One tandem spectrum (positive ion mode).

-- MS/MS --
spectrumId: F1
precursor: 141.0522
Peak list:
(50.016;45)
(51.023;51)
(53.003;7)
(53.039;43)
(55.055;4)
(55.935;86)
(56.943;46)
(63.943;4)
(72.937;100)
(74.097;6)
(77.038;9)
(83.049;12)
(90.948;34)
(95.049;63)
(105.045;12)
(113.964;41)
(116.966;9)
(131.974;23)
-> Tentative composition C5H10NaO3+. This ion alone may not settle the call. Much of the strong signal is not assigned to this ion. Observed at 163 s.

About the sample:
Species: Homo sapiens
Acquired on: Q Exactive
This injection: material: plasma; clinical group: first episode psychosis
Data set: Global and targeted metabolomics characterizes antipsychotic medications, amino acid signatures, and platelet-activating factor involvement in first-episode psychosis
